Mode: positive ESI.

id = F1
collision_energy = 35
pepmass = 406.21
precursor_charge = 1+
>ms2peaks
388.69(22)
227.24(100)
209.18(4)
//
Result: Best ion formula, uncertain: C18H32NO9+. This spectrum alone may not be enough to confirm it. (p = 0.64). RT = 1194 s

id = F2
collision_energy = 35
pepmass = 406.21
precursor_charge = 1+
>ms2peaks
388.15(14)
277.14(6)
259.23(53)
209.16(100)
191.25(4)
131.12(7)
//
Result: Best ion formula, uncertain: C18H32NO9+. This spectrum alone may not be enough to confirm it. RT = 1171 s

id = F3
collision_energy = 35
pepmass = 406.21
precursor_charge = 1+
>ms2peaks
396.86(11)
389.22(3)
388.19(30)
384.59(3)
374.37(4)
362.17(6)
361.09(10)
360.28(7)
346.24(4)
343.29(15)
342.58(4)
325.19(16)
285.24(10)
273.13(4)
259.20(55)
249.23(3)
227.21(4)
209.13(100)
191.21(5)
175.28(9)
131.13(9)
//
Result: Best ion formula, uncertain: C18H32NO9+. This spectrum alone may not be enough to confirm it. RT = 1176 s

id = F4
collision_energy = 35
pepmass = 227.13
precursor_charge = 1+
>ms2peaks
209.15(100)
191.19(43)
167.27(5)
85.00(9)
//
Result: Best ion formula, uncertain: C12H19O4+. This spectrum alone may not be enough to confirm it. RT = 1198 s

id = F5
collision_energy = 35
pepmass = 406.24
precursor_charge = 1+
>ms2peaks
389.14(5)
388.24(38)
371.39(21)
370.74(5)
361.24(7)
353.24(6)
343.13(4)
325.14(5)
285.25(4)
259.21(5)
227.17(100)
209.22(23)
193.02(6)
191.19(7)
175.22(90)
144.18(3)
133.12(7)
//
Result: Best ion formula, uncertain: C19H36NO8+. This spectrum alone may not be enough to confirm it. RT = 1181 s

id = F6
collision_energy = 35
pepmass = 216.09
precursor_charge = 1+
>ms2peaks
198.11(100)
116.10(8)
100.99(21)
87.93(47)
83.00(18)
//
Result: Best ion formula, uncertain: C9H14NO5+. This spectrum alone may not be enough to confirm it. RT = 1157 s

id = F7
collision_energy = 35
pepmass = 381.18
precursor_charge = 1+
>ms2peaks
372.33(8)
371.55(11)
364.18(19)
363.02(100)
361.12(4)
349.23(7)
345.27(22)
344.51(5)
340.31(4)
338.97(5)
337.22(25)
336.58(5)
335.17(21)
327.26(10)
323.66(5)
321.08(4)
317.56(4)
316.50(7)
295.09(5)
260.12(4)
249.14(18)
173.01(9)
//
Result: Best ion formula, uncertain: C17H25N4O6+. This spectrum alone may not be enough to confirm it. RT = 1168 s

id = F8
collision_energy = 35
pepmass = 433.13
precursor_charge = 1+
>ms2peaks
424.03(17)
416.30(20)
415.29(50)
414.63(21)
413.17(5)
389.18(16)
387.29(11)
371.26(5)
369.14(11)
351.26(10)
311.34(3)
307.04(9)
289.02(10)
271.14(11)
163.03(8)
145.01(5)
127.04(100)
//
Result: Best ion formula, uncertain: C18H25O12+. This spectrum alone may not be enough to confirm it. RT = 1159 s

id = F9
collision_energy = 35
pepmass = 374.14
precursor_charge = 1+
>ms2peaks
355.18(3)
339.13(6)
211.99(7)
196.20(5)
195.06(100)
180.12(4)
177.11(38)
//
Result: Best ion formula, uncertain: C16H24NO9+. This spectrum alone may not be enough to confirm it. (p = 0.74). RT = 1189 s.
Possible structures for C16H20O9 [M+NH4]+ (probability): O=C(O)CC(=O)OCC1OC(OCc2ccccc2)C(O)C(O)C1O (0.39); none of these (0.61)

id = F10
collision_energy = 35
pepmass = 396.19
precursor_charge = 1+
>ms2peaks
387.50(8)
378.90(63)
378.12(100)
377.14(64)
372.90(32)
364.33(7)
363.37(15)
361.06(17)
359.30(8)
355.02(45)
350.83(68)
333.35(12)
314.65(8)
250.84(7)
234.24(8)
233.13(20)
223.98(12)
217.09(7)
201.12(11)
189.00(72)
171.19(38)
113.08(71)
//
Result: Best ion formula, uncertain: C16H30NO10+. This spectrum alone may not be enough to confirm it. RT = 1188 s

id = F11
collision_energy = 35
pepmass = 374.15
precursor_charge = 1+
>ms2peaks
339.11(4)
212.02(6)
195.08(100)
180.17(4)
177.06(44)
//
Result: Best ion formula, uncertain: C16H24NO9+. This spectrum alone may not be enough to confirm it. (p = 0.72). RT = 1184 s

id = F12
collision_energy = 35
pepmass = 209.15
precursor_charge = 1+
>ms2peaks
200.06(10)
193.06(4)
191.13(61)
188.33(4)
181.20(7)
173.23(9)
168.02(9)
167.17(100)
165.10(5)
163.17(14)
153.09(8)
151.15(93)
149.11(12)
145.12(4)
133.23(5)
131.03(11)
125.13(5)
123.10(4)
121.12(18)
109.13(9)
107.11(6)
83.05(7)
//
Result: Best ion formula, uncertain: C13H21O2+. This spectrum alone may not be enough to confirm it. RT = 1178 s

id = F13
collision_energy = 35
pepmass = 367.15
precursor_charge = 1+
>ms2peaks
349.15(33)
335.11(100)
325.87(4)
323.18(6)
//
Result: Best ion formula, uncertain: C17H23N2O7+. This spectrum alone may not be enough to confirm it. RT = 1167 s

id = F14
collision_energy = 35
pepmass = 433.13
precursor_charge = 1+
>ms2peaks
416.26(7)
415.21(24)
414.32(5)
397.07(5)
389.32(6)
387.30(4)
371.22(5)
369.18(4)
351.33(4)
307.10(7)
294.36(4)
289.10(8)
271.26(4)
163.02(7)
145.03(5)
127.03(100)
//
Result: Best ion formula, uncertain: C18H25O12+. This spectrum alone may not be enough to confirm it. RT = 1157 s

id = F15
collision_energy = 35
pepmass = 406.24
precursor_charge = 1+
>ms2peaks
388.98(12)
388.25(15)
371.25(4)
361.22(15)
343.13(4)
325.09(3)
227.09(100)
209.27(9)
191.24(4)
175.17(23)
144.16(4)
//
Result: Best ion formula, uncertain: C19H36NO8+. This spectrum alone may not be enough to confirm it. RT = 1186 s

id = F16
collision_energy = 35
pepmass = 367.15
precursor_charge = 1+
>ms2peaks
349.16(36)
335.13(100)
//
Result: Best ion formula, uncertain: C17H23N2O7+. This spectrum alone may not be enough to confirm it. RT = 1162 s

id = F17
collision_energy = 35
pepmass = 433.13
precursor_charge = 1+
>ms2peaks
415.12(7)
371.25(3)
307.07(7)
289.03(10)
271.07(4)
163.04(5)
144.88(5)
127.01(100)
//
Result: Best ion formula, uncertain: C18H25O12+. This spectrum alone may not be enough to confirm it. RT = 1155 s

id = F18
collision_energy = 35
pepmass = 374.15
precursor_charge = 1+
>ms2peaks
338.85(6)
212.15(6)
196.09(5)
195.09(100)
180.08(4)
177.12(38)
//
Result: Best ion formula, uncertain: C16H24NO9+. This spectrum alone may not be enough to confirm it. RT = 1187 s

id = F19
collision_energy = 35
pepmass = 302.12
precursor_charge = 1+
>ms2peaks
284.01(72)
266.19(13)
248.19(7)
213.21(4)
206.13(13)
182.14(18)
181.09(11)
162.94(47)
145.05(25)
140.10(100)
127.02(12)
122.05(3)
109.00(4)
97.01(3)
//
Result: Best ion formula, uncertain: C13H20NO7+. This spectrum alone may not be enough to confirm it. RT = 1190 s

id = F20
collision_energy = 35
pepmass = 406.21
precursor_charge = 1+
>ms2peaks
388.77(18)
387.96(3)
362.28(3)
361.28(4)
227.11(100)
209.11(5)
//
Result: Best ion formula, uncertain: C18H32NO9+. This spectrum alone may not be enough to confirm it. (p = 0.56). RT = 1200 s

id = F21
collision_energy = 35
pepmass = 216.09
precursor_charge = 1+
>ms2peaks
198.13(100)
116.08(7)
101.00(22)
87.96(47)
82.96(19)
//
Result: Best ion formula, uncertain: C9H14NO5+. This spectrum alone may not be enough to confirm it. RT = 1155 s

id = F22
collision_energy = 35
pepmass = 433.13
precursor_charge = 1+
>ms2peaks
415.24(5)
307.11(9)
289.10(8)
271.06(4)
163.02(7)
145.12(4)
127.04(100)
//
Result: Best ion formula, uncertain: C18H25O12+. This spectrum alone may not be enough to confirm it. (p = 0.68). RT = 1152 s

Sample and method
Listed for the study as a whole: Medicago truncatula, blank sample
MS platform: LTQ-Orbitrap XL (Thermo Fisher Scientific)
Sample metadata: organism: Medicago truncatula; tissue: shoot; treatment: Unlabeled; cultivar: Jemalong A17
Data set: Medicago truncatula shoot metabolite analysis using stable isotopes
